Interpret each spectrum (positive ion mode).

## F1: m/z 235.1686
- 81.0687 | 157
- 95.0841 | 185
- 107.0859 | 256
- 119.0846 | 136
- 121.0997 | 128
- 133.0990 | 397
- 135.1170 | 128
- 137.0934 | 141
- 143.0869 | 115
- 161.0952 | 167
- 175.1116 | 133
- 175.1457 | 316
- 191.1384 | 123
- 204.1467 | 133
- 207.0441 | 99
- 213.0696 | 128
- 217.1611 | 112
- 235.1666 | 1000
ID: By mass alone: 135.1170 C10H15+, 119.0846 C9H11+, 107.0859 C8H11+. No confident formula. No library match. tR 2.5 min.

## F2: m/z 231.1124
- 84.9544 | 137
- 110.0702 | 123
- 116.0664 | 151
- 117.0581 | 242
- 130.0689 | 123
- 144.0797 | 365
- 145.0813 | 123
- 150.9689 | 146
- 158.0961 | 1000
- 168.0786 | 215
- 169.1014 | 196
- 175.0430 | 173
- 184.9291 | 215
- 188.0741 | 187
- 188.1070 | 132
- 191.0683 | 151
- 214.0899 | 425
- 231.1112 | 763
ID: Tentatively Tetrahydroharman-3-carboxylic acid, CC1NC(C(=O)O)Cc2c1[nH]c1ccccc21 or a related isomer (C13H14N2O2, [M+H]+). tR 2.1 min.

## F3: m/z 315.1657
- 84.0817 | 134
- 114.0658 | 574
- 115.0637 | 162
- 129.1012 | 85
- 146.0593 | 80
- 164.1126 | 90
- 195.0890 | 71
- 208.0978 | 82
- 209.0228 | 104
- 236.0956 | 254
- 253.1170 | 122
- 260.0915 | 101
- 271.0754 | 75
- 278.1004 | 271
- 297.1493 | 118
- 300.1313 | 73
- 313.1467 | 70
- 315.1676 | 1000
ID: By mass alone: 114.0658 C4H8N3O+. No confident formula. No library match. tR 2.3 min.

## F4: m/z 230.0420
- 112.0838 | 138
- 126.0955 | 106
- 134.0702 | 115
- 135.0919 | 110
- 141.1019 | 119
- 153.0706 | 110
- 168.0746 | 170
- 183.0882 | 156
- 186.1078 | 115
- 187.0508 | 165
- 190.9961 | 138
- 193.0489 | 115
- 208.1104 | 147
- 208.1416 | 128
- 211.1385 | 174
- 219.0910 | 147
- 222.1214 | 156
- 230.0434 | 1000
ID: Ion formula C10H9NNaO4+; adduct and structure open. Another ion of the same compound would help confirm this. Some main peaks are unassigned, so the spectrum may be mixed. tR 2.0 min.

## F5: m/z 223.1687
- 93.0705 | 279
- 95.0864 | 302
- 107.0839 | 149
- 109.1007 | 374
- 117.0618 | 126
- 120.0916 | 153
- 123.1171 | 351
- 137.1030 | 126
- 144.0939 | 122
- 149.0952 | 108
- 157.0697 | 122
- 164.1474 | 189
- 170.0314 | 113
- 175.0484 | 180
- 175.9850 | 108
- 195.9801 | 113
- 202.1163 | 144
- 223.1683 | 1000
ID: Ion formula C14H23O2+; adduct and structure open. tR 2.5 min.

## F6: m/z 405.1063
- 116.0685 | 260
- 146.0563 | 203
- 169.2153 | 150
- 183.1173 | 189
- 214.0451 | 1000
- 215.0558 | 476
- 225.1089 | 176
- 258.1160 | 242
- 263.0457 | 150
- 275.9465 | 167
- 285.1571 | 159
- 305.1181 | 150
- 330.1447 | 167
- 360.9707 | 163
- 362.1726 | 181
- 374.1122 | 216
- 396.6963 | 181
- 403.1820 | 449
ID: Ion formula C20H18N2NaO6+; adduct and structure open. Another ion of the same compound would help confirm this. tR 2.4 min.

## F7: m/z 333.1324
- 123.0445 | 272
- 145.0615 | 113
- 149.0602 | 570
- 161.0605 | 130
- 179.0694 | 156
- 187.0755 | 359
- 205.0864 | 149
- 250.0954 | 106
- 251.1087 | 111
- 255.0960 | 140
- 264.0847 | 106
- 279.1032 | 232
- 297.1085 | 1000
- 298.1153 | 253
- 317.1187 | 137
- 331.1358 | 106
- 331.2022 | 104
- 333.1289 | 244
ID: Ion formula probably C18H21O6+. tR 2.5 min.

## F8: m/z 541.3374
- 129.1366 | 40
- 163.0759 | 70 C10H11O2+
- 191.0702 | 361 C11H11O3+
- 192.0692 | 84
- 206.1145 | 42
- 249.1294 | 37
- 277.1980 | 40
- 303.1685 | 33 C17H23N2O3+
- 304.1275 | 39 C15H18N3O4+
- 360.2194 | 47 C24H28N2O+•
- 362.2476 | 35 C25H32NO+
- 377.2533 | 122 C20H33N4O3+
- 378.2569 | 63
- 458.2607 | 73
- 459.2617 | 32
- 510.0136 | 39
- 539.2244 | 35
- 541.3369 | 1000 C30H45N4O5+ (precursor)
ID: Likely formula C30H44N4O5 ([M+H]+, ion C30H45N4O5+). This scan alone may not settle the call. tR 2.3 min.

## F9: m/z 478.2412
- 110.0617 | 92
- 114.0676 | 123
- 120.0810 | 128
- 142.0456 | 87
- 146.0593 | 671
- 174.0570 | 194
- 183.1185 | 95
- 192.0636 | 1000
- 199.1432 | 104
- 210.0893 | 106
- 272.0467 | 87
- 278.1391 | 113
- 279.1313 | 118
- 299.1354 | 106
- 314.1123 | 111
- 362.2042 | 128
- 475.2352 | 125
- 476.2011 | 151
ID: Ion formula probably C25H36NO8+. This scan alone may not settle the call. tR 2.4 min.

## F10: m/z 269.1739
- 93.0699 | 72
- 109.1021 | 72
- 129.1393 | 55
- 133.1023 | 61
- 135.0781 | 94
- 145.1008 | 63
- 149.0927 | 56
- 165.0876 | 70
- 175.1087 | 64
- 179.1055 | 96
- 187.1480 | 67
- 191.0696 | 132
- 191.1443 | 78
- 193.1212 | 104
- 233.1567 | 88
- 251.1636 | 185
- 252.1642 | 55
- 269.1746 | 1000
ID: Ion formula C15H25O4+; adduct and structure open. This scan alone may not settle the call. tR 2.3 min.

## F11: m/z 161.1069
- 80.0474 | 33
- 100.9561 | 35
- 115.0532 | 25
- 116.9768 | 20
- 118.9644 | 23
- 128.0206 | 44
- 134.0972 | 34
- 142.0633 | 33
- 143.0680 | 50
- 144.0807 | 1000 C10H10N+ loss of NH3
- 145.0878 | 73
- 149.0231 | 31
- 155.0633 | 40
- 161.1040 | 118
ID: [M+H]+ of C10H12N2; best candidate, uncertain: Tryptamine, NCCc1c[nH]c2ccccc12. This scan alone may not settle the call. tR 2.0 min.
Ranked candidates for C10H12N2 [M+H]+: Tryptamine, NCCc1c[nH]c2ccccc12 (0.64); something else (0.36)

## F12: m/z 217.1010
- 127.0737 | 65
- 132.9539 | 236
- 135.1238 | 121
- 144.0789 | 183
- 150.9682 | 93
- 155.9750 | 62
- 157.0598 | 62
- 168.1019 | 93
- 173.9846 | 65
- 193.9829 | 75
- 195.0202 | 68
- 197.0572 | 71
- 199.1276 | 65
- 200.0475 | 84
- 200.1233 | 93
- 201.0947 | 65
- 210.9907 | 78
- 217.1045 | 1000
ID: No confident formula. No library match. tR 2.1 min.

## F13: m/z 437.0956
- 162.0564 | 95
- 208.0565 | 106 C8H11NNaO4+
- 230.0423 | 1000 C10H9NNaO4+
- 239.0678 | 169 C13H12NaO3+
- 241.0857 | 250 C15H13O3+
- 253.0711 | 69 C12H13O6+
- 265.0920 | 74
- 267.0639 | 128 C16H11O4+
- 269.0762 | 248 C11H13N2O6+
- 282.0309 | 83
- 290.1092 | 68
- 293.0760 | 102 C13H13N2O6+
- 297.0758 | 168 C17H13O5+
- 323.0904 | 73 C19H15O5+
- 353.1095 | 68 C17H18N2NaO5+ loss of C3O3
- 389.1231 | 226
- 417.1119 | 193
- 435.1292 | 239
ID: Ion formula probably C20H18N2NaO8+. This scan alone may not settle the call. tR 2.1 min.

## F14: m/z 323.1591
- 86.0963 | 88 C5H12N+
- 106.0637 | 90
- 122.0833 | 86
- 124.0757 | 1000 C7H10NO+
- 125.0802 | 94
- 137.0566 | 75
- 164.0709 | 86 C9H10NO2+
- 181.0968 | 151 C9H13N2O2+
- 182.0796 | 107
- 182.0976 | 101
- 189.0759 | 62 C8H13O5+
- 200.1116 | 83
- 228.0066 | 62
- 242.1927 | 64
- 276.0779 | 62
- 287.2073 | 105
- 292.0672 | 61
- 306.1284 | 107
ID: Ion formula probably C16H23N2O5+. tR 2.5 min.

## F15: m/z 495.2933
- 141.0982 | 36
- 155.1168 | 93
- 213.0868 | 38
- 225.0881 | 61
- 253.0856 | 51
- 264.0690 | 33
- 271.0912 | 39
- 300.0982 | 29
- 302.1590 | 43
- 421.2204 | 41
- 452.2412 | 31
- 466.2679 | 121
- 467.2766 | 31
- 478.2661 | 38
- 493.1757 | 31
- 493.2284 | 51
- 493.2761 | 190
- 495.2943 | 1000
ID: Mass differences fit NH3 to 478.2661. Ranked ion formulas (unconfirmed): C26H40N4NaO4+, score 0.15. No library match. tR 2.4 min.

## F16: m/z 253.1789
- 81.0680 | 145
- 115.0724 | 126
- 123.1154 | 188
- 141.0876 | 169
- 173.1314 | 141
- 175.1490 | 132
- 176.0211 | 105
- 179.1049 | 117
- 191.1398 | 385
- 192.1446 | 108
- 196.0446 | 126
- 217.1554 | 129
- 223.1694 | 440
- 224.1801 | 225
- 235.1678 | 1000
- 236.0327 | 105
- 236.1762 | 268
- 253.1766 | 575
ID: Mass differences fit H2O to 235.1678, CH2O to 223.1694. No confident formula. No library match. tR 2.5 min.

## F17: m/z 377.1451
- 84.0797 | 161 C5H10N+
- 114.0591 | 224
- 121.0788 | 140
- 125.0266 | 122
- 174.0632 | 119
- 184.1312 | 133
- 185.0949 | 227 C13H13O+
- 193.0941 | 147
- 198.1039 | 161 C14H14O+•
- 199.1508 | 119
- 220.1403 | 122
- 232.0959 | 126 C13H14NO3+
- 243.0881 | 832 C12H11N4O2+
- 256.1031 | 189
- 330.9804 | 140
- 358.0970 | 150
- 360.0792 | 129
- 377.1471 | 1000 C17H21N4O6+ (precursor)
ID: [M+H]+ of C17H20N4O6; best candidate, uncertain: Riboflavin, Cc1cc2nc3c(=O)[nH]c(=O)nc-3n(CC(O)C(O)C(O)CO)c2cc1C. Class: Pteridines and derivatives. tR 2.3 min.
Ranked candidates for C17H20N4O6 [M+H]+: Riboflavin, Cc1cc2nc3c(=O)[nH]c(=O)nc-3n(CC(O)C(O)C(O)CO)c2cc1C (0.58); Cc1ccc2c(nc3c(=O)[nH]c(=O)nc-3n2CC(O)C(O)C(O)CO)c1C (0.05); something else (0.37)

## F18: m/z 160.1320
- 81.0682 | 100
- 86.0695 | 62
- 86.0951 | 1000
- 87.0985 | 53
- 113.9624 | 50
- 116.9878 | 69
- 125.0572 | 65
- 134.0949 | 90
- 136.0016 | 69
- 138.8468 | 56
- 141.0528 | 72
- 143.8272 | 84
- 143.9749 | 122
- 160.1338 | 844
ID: Ion formula C8H18NO2+; adduct and structure open. This scan alone may not settle the call. tR 2.2 min.

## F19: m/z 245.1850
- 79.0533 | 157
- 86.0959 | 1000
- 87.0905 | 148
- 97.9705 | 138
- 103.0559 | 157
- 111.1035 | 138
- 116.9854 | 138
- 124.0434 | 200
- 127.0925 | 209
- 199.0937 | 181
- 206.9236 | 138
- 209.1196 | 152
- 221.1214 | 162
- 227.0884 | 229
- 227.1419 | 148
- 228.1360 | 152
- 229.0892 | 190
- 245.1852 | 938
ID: Ion formula probably C12H25N2O3+. tR 2.2 min.

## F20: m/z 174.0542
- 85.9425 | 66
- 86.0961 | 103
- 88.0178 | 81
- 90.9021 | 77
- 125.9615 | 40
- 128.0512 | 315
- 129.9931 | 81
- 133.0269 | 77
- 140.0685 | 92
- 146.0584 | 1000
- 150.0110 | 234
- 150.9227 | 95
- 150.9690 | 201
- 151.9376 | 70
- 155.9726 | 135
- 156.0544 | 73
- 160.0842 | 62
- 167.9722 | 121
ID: Ion formula C10H8NO2+; adduct and structure open. This scan alone may not settle the call. tR 2.4 min.

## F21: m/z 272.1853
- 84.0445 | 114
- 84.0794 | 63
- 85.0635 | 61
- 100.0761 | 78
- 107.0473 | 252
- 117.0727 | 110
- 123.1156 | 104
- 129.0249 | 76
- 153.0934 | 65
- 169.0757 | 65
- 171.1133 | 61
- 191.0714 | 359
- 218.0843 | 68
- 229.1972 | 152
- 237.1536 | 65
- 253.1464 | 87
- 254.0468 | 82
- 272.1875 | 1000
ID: By mass alone: 100.0761 C5H10NO+, 84.0445 C4H6NO+. Often a marker: 84.0445 (glutamate or glutamine fragment); isomers are possible. No confident formula. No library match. tR 2.2 min.

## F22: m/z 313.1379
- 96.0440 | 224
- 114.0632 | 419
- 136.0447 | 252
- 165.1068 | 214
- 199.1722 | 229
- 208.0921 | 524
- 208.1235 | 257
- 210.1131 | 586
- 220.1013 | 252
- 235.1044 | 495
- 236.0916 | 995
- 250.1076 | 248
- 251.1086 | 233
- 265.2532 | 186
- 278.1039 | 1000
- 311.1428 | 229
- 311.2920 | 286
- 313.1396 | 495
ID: No confident formula. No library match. tR 2.3 min.

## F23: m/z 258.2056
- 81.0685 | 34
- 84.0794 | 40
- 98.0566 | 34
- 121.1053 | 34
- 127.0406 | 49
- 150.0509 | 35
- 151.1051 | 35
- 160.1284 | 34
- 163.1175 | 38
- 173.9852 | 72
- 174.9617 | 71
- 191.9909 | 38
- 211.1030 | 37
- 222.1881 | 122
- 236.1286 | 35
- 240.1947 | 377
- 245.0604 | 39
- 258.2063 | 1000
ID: Ion formula probably C14H28NO3+. tR 2.5 min.

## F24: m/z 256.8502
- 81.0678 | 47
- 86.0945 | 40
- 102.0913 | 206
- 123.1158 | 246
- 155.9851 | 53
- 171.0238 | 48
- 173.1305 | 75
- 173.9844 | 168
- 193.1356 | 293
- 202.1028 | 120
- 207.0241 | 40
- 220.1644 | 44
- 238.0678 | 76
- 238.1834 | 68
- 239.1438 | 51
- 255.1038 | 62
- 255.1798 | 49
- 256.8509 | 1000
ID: No confident formula. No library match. tR 2.2 min.

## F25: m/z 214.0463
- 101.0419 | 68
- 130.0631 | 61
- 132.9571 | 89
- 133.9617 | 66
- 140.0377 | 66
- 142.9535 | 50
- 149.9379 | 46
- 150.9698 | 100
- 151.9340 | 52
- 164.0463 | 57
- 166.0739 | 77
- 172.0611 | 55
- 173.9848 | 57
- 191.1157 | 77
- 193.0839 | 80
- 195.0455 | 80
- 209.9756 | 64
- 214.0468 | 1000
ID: Ion formula C10H9NNaO3+; adduct and structure open. Another ion of the same compound would help confirm this. tR 2.4 min.

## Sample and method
Organism or sample type: Mus musculus
Instrument: maXis
Health: autism spectrum disorder model
Dataset: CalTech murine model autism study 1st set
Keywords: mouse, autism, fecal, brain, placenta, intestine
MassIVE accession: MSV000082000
